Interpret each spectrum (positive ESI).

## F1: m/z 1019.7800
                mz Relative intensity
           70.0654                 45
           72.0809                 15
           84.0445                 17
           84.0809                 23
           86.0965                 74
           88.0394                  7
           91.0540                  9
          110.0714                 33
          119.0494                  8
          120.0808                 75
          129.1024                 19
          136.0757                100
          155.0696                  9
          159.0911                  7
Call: By mass alone: 159.0911 C10H11N2+, 129.1024 C6H13N2O+, 120.0808 C8H10N+, 91.0540 C7H7+, 88.0394 C3H6NO2+, 86.0965 C5H12N+, 84.0809 C5H10N+, 84.0445 C4H6NO+, 72.0809 C4H10N+, 70.0654 C4H8N+. It comes off at 4.5 min.

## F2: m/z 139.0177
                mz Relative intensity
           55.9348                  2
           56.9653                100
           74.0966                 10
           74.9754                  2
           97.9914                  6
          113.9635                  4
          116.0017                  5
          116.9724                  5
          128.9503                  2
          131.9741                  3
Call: Reads as inorganic or metal-containing ion. Confidence 0.80. It comes off at 4.5 min.

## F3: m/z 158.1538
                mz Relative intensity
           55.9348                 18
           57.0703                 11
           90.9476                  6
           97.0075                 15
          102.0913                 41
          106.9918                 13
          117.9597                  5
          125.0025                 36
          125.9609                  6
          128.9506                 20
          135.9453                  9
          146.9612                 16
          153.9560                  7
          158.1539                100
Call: C9H20NO+; most likely C9H19NO as [M+H]+. No structure assigned. It comes off at 4.5 min.

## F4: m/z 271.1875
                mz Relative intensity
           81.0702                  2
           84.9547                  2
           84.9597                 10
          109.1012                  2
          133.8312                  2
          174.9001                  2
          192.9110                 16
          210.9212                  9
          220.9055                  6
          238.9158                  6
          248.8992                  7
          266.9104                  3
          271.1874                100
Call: Reads as inorganic or metal-containing ion. Confidence 0.80. It comes off at 4.5 min.

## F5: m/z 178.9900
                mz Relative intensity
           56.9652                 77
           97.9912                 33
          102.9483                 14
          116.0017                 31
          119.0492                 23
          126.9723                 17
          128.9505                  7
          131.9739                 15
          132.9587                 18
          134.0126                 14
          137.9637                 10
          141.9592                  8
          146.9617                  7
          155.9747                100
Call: Reads as inorganic or metal-containing ion. Confidence 0.80. It comes off at 4.6 min.

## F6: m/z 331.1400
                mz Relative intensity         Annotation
           75.9645                  7
           81.0338                  7           C5H5O+
          109.0285                 16          C6H5O2+
          111.0438                 14          C6H7O2+
          113.0596                 10          C6H9O2+
          125.0592                  9          C7H9O2+
          141.0543                 12          C7H9O3+
          149.0603                 10          C9H9O2+
          155.0703                 26         C8H11O3+
          203.1067                100        C13H15O2+
          204.2048                  8
          249.9895                  8
          261.0789                  8
Call: Ion formula probably C15H23O8+. Confidence 0.63. It comes off at 4.6 min.

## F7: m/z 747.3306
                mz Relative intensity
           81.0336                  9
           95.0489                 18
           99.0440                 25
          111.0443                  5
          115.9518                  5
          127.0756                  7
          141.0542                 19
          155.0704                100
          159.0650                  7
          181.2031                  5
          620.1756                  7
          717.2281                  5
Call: By mass alone: 155.0704 C8H11O3+, 127.0756 C7H11O2+, 111.0443 C6H7O2+, 81.0336 C5H5O+. Candidate ion formulas, none certain: C49H47O7+ (score 0.38, explains 79%). It comes off at 4.6 min.

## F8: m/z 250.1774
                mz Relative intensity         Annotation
           53.1996                  4
           59.0496                 27           C3H7O+
           83.3866                  5
          226.9225                 11
          250.1777                100        precursor
Call: C13H25NNaO2+; most likely C13H25NO2 as [M+Na]+. No structure assigned. Another ion of the same compound would help confirm this. Confidence 0.80. It comes off at 4.7 min.

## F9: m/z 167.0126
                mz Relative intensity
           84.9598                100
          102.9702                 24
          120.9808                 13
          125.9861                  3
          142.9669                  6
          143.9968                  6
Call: Probably not a sample metabolite as such: calcium adduct ion, CaC5H7N2O2+. Confidence 0.86. It comes off at 4.7 min.

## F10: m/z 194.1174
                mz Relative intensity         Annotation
           57.0704                  4            C4H9+
           58.0656                 18           C3H8N+
           68.9430                  1
          109.1013                  2
          111.9682                  7
          125.9634                  1
          129.9788                  5
          135.0440                 58 C8H7O2+ (C3H9N lost)
          138.0658                  2
          149.0595                  2
          155.9747                  1
          170.9727                  1
          194.1174                100        precursor
Call: [M]+ of C11H16NO2; best candidate, uncertain: (4-carboxyphenyl)methyl-trimethylazanium, C[N+](C)(C)Cc1ccc(C(=O)O)cc1. Confidence 0.56. It comes off at 4.7 min.
Chance of each structure for C11H16NO2 [M]+: (4-carboxyphenyl)methyl-trimethylazanium, C[N+](C)(C)Cc1ccc(C(=O)O)cc1 0.56; (3-carboxyphenyl)methyl-trimethylazanium, C[N+](C)(C)Cc1cccc(C(=O)O)c1 0.06; other 0.38

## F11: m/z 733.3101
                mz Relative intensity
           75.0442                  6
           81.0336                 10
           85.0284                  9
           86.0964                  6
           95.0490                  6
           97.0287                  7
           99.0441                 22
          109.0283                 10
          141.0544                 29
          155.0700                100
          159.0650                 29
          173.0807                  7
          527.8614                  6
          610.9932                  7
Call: By mass alone: 99.0441 C5H7O2+, 97.0287 C5H5O2+, 86.0964 C5H12N+, 85.0284 C4H5O2+, 81.0336 C5H5O+, 75.0442 C3H7O2+. It comes off at 4.7 min.

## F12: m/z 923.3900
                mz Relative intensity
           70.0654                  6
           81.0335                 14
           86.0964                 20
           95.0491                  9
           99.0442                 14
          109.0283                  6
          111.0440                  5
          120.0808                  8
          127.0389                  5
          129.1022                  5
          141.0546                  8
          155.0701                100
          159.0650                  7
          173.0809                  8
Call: By mass alone: 120.0808 C8H10N+, 99.0442 C5H7O2+, 86.0964 C5H12N+, 70.0654 C4H8N+. It comes off at 4.7 min.

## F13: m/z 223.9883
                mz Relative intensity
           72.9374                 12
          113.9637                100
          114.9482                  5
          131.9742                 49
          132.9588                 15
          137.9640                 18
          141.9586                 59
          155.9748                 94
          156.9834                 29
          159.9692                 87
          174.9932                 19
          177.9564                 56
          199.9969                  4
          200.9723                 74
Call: Reads as inorganic or metal-containing ion. Confidence 0.80. It comes off at 4.7 min.

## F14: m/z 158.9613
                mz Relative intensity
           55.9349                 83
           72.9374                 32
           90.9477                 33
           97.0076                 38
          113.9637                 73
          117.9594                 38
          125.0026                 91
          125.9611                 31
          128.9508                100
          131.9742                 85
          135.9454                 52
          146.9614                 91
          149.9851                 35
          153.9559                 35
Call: Reads as inorganic or metal-containing ion. Confidence 0.80. It comes off at 4.7 min.

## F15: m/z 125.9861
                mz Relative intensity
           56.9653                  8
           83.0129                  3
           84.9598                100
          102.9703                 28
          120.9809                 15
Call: Probably not a sample metabolite as such: calcium adduct ion, CaC3H4NO2+. Confidence 0.65. It comes off at 4.8 min.

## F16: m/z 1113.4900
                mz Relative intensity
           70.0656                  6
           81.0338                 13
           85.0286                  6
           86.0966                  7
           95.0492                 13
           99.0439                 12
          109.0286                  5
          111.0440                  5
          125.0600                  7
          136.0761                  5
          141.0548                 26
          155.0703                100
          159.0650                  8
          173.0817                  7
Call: By mass alone: 155.0703 C8H11O3+, 141.0548 C7H9O3+, 136.0761 C8H10NO+, 125.0600 C7H9O2+, 109.0286 C6H5O2+, 95.0492 C6H7O+, 86.0966 C5H12N+, 85.0286 C4H5O2+, 81.0338 C5H5O+, 70.0656 C4H8N+. It comes off at 4.8 min.

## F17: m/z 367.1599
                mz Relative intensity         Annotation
           75.0443                 14          C3H7O2+
           81.0337                 14           C5H5O+
           85.0286                 32          C4H5O2+
           87.0441                  5          C4H7O2+
           95.0492                 32           C6H7O+
           99.0440                 43          C5H7O2+
          109.0284                 20          C6H5O2+
          111.0442                  8          C6H7O2+
          125.0600                 15          C7H9O2+
          127.0394                 11          C6H7O3+
          127.0751                  5         C7H11O2+
          141.0547                 31          C7H9O3+
          155.0703                100         C8H11O3+
          159.0656                 13         C7H11O4+
Call: Ion formula probably C15H27O10+. Confidence 0.88. It comes off at 4.8 min.

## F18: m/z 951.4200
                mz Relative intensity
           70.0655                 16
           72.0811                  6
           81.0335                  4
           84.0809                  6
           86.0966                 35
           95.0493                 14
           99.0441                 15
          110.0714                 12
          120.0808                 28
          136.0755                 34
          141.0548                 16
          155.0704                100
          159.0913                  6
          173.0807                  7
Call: By mass alone: 159.0913 C10H11N2+, 155.0704 C8H11O3+, 141.0548 C7H9O3+, 120.0808 C8H10N+, 95.0493 C6H7O+, 86.0966 C5H12N+, 84.0809 C5H10N+, 72.0811 C4H10N+, 70.0655 C4H8N+. It comes off at 4.8 min.

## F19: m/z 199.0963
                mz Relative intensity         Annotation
           59.0496                100           C3H7O+
           74.0966                 19
           81.0337                 13           C5H5O+
           95.0491                 10           C6H7O+
          109.0284                 18 C6H5O2+ (C4H10O2 lost)
          125.0026                 20
          128.9507                 46
          135.9454                 13
          140.0469                 12         C7H8O3+•
          141.0546                 66 C7H9O3+ (C3H6O lost)
          146.9613                 36
          153.9561                 13
          158.9611                 13
          199.0965                 92        precursor
Call: C10H15O4+; most likely C10H14O4 as [M+H]+. No structure assigned. A better scan would help confirm this. Confidence 0.74. It comes off at 4.8 min.

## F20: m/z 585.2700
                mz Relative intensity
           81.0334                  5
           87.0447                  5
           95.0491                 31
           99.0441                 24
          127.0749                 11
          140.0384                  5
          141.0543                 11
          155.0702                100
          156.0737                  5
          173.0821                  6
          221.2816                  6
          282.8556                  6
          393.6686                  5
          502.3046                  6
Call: By mass alone: 99.0441 C5H7O2+, 87.0447 C4H7O2+. It comes off at 4.9 min.

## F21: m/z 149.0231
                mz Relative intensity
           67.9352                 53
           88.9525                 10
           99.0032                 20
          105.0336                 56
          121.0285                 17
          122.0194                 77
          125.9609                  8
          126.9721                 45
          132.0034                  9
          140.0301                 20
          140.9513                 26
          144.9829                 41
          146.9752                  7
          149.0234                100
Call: Ion formula probably C8H5O3+. A better scan would help confirm this. It comes off at 4.9 min.

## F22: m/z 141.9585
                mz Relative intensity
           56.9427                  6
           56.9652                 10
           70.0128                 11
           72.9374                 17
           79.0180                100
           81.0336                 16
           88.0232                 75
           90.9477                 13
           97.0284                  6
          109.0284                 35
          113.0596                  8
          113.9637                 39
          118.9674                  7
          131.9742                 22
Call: Reads as inorganic or metal-containing ion. Confidence 0.80. It comes off at 4.9 min.

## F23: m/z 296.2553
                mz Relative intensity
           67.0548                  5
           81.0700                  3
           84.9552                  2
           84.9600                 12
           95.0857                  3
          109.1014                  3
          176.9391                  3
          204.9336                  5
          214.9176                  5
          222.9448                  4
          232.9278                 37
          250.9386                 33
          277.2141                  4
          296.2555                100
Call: Reads as inorganic or metal-containing ion. Confidence 0.80. It comes off at 4.9 min.

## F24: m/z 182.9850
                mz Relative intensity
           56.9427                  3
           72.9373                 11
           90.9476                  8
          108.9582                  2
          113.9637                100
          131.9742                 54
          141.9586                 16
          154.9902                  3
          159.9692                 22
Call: Reads as inorganic or metal-containing ion. Confidence 0.80. It comes off at 5.0 min.

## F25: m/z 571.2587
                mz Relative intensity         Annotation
           71.0493                  3
           75.0444                  8          C3H7O2+
           81.0337                  8           C5H5O+
           85.0286                  9          C4H5O2+
           95.0492                 17           C6H7O+
           99.0442                 27          C5H7O2+
          109.0286                  7          C6H5O2+
          113.0601                  3
          125.0596                 12          C7H9O2+
          127.0753                  9         C7H11O2+
          141.0549                 15          C7H9O3+
          155.0702                100         C8H11O3+
          159.0652                  9         C7H11O4+
          173.0812                  8         C8H13O4+
Call: Ion formula probably C24H43O15+. Confidence 0.82. It comes off at 5.0 min.

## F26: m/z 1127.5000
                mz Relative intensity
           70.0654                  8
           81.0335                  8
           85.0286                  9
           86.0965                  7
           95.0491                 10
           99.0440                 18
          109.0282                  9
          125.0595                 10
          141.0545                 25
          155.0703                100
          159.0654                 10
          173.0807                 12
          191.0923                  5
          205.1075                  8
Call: By mass alone: 155.0703 C8H11O3+, 86.0965 C5H12N+, 85.0286 C4H5O2+, 81.0335 C5H5O+, 70.0654 C4H8N+. It comes off at 5.0 min.

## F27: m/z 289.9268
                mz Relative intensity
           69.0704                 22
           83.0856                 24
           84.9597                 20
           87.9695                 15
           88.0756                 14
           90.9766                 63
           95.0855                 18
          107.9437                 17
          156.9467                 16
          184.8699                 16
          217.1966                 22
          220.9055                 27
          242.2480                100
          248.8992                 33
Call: By mass alone: 88.0756 C4H10NO+, 83.0856 C6H11+, 69.0704 C5H9+. It comes off at 5.0 min.

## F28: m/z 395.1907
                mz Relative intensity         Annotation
           71.0495                  6           C4H7O+
           75.0443                  6          C3H7O2+
           81.0336                  4           C5H5O+
           85.0285                  5          C4H5O2+
           95.0491                 27           C6H7O+
           99.0440                 37          C5H7O2+
          109.0287                  2
          111.0441                  4          C6H7O2+
          125.0596                 15          C7H9O2+
          127.0751                 10         C7H11O2+
          141.0545                  6          C7H9O3+
          155.0702                100         C8H11O3+
          156.0748                  3
          173.0807                 12         C8H13O4+
Call: C17H31O10+; most likely C17H30O10 as [M+H]+. No structure assigned. Confidence 0.80. It comes off at 5.0 min.
Chance of each structure for C17H30O10 [M+H]+: COCC1OC(OC2C3COC(O3)C(OC)C2OC)C(OC)C(OC)C1O (in silico) 0.10; COCC1OC(OC2C3COC(O3)C(O)C2OC)C(OC)C(OC)C1OC (in silico) 0.03; COCC1OC(OC2C=C(OC)C(O)OC2CO)C(OC)C(OC)C1OC 0.03; COCC1OC(OC2C3COC(O3)C(OC)C2OC)C(O)C(OC)C1OC (in silico) 0.03; other 0.81

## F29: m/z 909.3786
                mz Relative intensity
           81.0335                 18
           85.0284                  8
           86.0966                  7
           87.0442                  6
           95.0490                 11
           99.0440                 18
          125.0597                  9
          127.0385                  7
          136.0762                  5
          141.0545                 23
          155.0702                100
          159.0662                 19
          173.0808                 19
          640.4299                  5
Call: By mass alone: 136.0762 C8H10NO+, 87.0442 C4H7O2+, 86.0966 C5H12N+, 85.0284 C4H5O2+, 81.0335 C5H5O+. It comes off at 5.0 min.

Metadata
Species: Homo sapiens
Acquired on: Q Exactive
Preparation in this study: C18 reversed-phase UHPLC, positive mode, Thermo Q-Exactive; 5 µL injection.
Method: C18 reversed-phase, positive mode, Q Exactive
Time: 16:00
Title: SEED - - part 1 Jan 2018
Keywords: SEED, Human
